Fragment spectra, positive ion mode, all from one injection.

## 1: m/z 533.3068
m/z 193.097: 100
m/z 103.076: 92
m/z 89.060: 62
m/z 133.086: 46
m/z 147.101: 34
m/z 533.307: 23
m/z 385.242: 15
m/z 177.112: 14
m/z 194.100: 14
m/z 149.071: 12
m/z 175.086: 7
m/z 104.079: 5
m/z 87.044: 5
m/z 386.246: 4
By mass alone: 103.076 C5H11O2+, 89.060 C4H9O2+. Formula: undetermined. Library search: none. Retention time: 2.9 min.

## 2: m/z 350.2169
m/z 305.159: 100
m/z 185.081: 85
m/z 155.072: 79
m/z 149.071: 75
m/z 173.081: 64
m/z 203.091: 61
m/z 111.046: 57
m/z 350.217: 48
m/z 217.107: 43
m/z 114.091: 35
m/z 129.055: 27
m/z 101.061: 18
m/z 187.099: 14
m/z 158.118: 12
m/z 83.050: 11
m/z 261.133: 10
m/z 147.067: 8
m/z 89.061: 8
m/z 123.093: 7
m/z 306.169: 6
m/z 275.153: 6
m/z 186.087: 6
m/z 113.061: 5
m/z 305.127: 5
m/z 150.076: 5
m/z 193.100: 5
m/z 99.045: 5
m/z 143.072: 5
Precursor loses C2H7N to 305.159. By mass alone: 158.118 C8H16NO2+, 114.091 C6H12NO+, 83.050 C5H7O+. Formula: undetermined. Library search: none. Retention time: 3.0 min.

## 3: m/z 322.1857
m/z 155.070: 100
m/z 305.159: 95 = C14H25O7+
m/z 173.081: 69 = C8H13O4+
m/z 217.107: 45 = C10H17O5+
m/z 111.044: 19 = C6H7O2+
m/z 306.162: 18
m/z 261.133: 11 = C12H21O6+
m/z 156.073: 10
m/z 174.084: 8
m/z 89.060: 6 = C4H9O2+
m/z 83.050: 5 = C5H7O+
m/z 218.110: 5
m/z 129.055: 4
m/z 127.075: 4
m/z 101.060: 3
m/z 199.096: 3
Tentatively 1,4,7,10,13-pentaoxacyclononadecane-14,19-dione, O=C1CCCCC(=O)OCCOCCOCCOCCO1 (C14H24O7, [M+NH4]+). Retention time: 3.0 min.
Candidates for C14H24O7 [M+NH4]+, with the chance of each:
1,4,7,10,13-pentaoxacyclononadecane-14,19-dione, O=C1CCCCC(=O)OCCOCCOCCOCCO1, p=0.53
none of these, p=0.47

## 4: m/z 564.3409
m/z 103.076: 100 = C5H11O2+
m/z 147.047: 40 = C6H11O2S+
m/z 147.101: 30 = C7H15O3+
m/z 191.073: 20
m/z 95.016: 12 = C2H7O2S+
m/z 235.099: 9
m/z 104.079: 6
m/z 89.060: 5 = C4H9O2+
m/z 121.032: 4 = C4H9O2S+
m/z 77.006: 4 = C2H5OS+
m/z 135.047: 4
m/z 179.073: 4
m/z 133.086: 4
m/z 165.058: 4
m/z 117.091: 3
m/z 145.068: 3
m/z 148.049: 3
Ion formula probably C24H54NO11S+. Retention time: 3.0 min.

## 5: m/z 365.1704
m/z 155.070: 100
m/z 259.107: 74 = C14H15N2O3+
m/z 365.170: 43 = C18H25N2O6+ precursor
m/z 213.102: 39 = C13H13N2O+
m/z 193.097: 24 = C10H13N2O2+
m/z 175.050: 23 = C9H7N2O2+
m/z 111.044: 23 = C6H7O2+
m/z 149.071: 19 = C8H9N2O+
m/z 231.112: 18 = C13H15N2O2+
m/z 215.118: 17 = C13H15N2O+
m/z 241.097: 16
m/z 260.111: 15
m/z 173.081: 11 = C8H13O4+
m/z 303.133: 10 = C16H19N2O4+
m/z 83.050: 10 = C5H7O+
m/z 156.073: 10
m/z 277.154: 10 = C15H21N2O3+
m/z 321.144: 8 = C16H21N2O5+
m/z 347.160: 8 = C18H23N2O5+
m/z 217.107: 7 = C10H17O5+
m/z 214.105: 7
m/z 127.075: 6 = C7H11O2+
m/z 233.128: 5 = C13H17N2O2+
m/z 167.081: 4 = C8H11N2O2+
m/z 129.055: 4
m/z 194.100: 3
m/z 242.100: 3
m/z 232.116: 3
Likely formula C18H24N2O6 ([M+H]+, ion C18H25N2O6+). Retention time: 3.0 min.

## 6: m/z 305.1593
m/z 155.070: 100
m/z 173.081: 43 = C8H13O4+
m/z 111.044: 21 = C6H7O2+
m/z 217.107: 18 = C10H17O5+
m/z 305.159: 14 = C14H25O7+ precursor
m/z 156.073: 11
m/z 83.050: 10 = C5H7O+
m/z 127.075: 7 = C7H11O2+
m/z 89.060: 5 = C4H9O2+
m/z 261.133: 5 = C12H21O6+
m/z 174.084: 5
m/z 101.060: 4 = C5H9O2+
m/z 129.055: 4 = C6H9O3+
m/z 113.060: 3
Likely formula C14H24O7 ([M+H]+, ion C14H25O7+). Retention time: 3.0 min.
Candidates, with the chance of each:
1,4,7,10,13-pentaoxacyclononadecane-14,19-dione, O=C1CCCCC(=O)OCCOCCOCCOCCO1 as [M+H]+, p=0.37
bis[2-(2-hydroxyethoxy)ethyl] hexanedioate, O=C(CCCCC(=O)OCCOCCO)OCCOCCO as [M+H-H2O]+, p=0.08
none of these, p=0.55

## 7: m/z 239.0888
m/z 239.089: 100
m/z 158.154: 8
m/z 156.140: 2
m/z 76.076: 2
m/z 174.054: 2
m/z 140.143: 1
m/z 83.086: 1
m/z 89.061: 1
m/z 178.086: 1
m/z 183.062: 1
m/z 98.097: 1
Ion formula C10H16NaO5+; adduct and structure open. Another ion of the same compound would help confirm this. Retention time: 3.0 min.

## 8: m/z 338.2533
m/z 338.253: 100 = C16H36NO6+ precursor
m/z 87.045: 58 = C4H7O2+
m/z 103.076: 52 = C5H11O2+
m/z 147.103: 27
m/z 129.091: 14 = C7H13O2+
m/z 217.107: 13
m/z 155.070: 13
m/z 89.061: 13
m/z 173.083: 9
m/z 114.093: 9
m/z 133.088: 8
m/z 293.201: 6
m/z 85.066: 5
m/z 173.120: 5
m/z 149.073: 4
m/z 158.119: 4
m/z 123.092: 3
m/z 111.045: 3 = C6H7O2+
m/z 177.114: 2
Ion formula probably C16H36NO6+. A better scan would help confirm this. Retention time: 3.0 min.

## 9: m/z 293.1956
m/z 103.076: 100 = C5H11O2+
m/z 87.045: 41 = C4H7O2+
m/z 89.060: 22 = C4H9O2+
m/z 85.065: 21 = C5H9O+
m/z 129.091: 13 = C7H13O2+
m/z 147.101: 13 = C7H15O3+
m/z 133.086: 8 = C6H13O3+
m/z 104.079: 7
m/z 158.117: 4
m/z 114.092: 3
Likely formula C14H28O6 ([M+H]+, ion C14H29O6+). Retention time: 3.0 min.
Candidates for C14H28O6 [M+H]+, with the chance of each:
C=CCOCCOCCOCCOCCOCCOC, p=0.47
2,12-dimethyl-1,4,7,10,13,16-hexaoxacyclooctadecane, CC1COCCOCCOCC(C)OCCOCCO1, p=0.03
none of these, p=0.50

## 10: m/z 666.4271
m/z 103.076: 100 = C5H11O2+
m/z 89.060: 96 = C4H9O2+
m/z 133.086: 63 = C6H13O3+
m/z 147.101: 38 = C7H15O3+
m/z 177.112: 18 = C8H17O4+
m/z 87.045: 15 = C4H7O2+
m/z 117.091: 7 = C6H13O2+
m/z 134.089: 6
m/z 104.079: 6
m/z 131.070: 4 = C6H11O3+
m/z 90.063: 4
m/z 193.097: 4
m/z 221.138: 3
m/z 666.426: 3 = C29H64NO15+ precursor
m/z 148.105: 3
[M+NH4]+ of C29H60O15, probably COCCOCCOCCOCCOCCOCCOCCOCCOCCOCCOCCOCCOCCOCCO. Class: Organooxygen compounds. Retention time: 3.0 min.
Candidates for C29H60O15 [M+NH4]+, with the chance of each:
COCCOCCOCCOCCOCCOCCOCCOCCOCCOCCOCCOCCOCCOCCO, p=0.72
none of these, p=0.28

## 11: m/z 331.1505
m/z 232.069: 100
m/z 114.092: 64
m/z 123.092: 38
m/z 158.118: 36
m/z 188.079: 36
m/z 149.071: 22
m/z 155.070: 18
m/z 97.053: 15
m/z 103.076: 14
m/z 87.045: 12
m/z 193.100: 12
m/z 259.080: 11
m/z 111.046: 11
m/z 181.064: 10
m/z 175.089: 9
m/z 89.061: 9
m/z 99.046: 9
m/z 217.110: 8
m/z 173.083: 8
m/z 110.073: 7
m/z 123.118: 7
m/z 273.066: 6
By mass alone: 123.092 C7H11N2+, 114.092 C6H12NO+, 103.076 C5H11O2+. Formula: undetermined. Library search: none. Retention time: 3.0 min.

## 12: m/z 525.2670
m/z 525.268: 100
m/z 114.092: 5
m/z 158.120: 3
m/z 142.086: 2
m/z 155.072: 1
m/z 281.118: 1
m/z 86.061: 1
Ion formula probably C22H46KO11+. Another ion of the same compound would help confirm this. Retention time: 3.0 min.

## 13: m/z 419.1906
m/z 111.044: 100 = C6H7O2+
m/z 173.081: 84 = C8H13O4+
m/z 217.107: 65 = C10H17O5+
m/z 129.055: 62 = C6H9O3+
m/z 155.070: 57
m/z 239.089: 49
m/z 101.060: 32 = C5H9O2+
m/z 83.050: 29 = C5H7O+
m/z 229.107: 21 = C11H17O5+
m/z 147.065: 18 = C6H11O4+
m/z 419.186: 17
m/z 185.081: 16 = C9H13O4+
m/z 123.082: 13
m/z 123.093: 9
m/z 218.110: 8
m/z 321.105: 8
m/z 114.092: 8
m/z 174.084: 7
m/z 401.180: 7 = C19H29O9+
m/z 112.049: 7
m/z 156.074: 6
m/z 199.096: 6 = C10H15O4+
m/z 167.072: 5
m/z 149.071: 4
m/z 130.058: 4
m/z 89.061: 4
m/z 205.134: 4
m/z 95.087: 4
Likely formula C19H30O10 ([M+H]+, ion C19H31O10+). Retention time: 3.0 min.

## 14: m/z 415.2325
m/z 123.092: 100 = C7H11N2+
m/z 315.145: 74 = C16H19N4O3+
m/z 167.081: 63 = C8H11N2O2+
m/z 149.071: 41 = C8H9N2O+
m/z 316.148: 17
m/z 83.086: 12 = C6H11+
m/z 89.060: 11
m/z 124.095: 7
m/z 133.086: 6
m/z 168.085: 6
m/z 397.223: 5 = C22H29N4O3+
m/z 106.065: 4 = C7H8N+
m/z 150.075: 4
m/z 108.068: 4
m/z 297.134: 3
Ion formula probably C22H31N4O4+. Retention time: 3.0 min.

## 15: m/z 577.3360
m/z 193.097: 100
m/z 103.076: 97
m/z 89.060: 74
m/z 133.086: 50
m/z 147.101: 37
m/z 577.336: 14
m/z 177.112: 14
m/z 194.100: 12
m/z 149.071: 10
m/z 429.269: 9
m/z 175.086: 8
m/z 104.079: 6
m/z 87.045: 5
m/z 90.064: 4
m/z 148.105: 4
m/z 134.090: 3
By mass alone: 103.076 C5H11O2+, 89.060 C4H9O2+, 87.045 C4H7O2+. Formula: undetermined. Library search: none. Retention time: 3.0 min.

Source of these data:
Source: Homo sapiens
MS platform: Q Exactive
Study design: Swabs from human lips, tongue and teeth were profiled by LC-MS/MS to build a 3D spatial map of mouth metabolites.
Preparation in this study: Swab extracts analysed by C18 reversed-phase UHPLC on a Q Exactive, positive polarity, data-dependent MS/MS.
Run details: material: mouth swab; method: C18 RP-UHPLC, Q Exactive, positive mode
Data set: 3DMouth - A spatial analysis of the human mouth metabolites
Tags: Human, Swab, Mouth, Teeth
Accession: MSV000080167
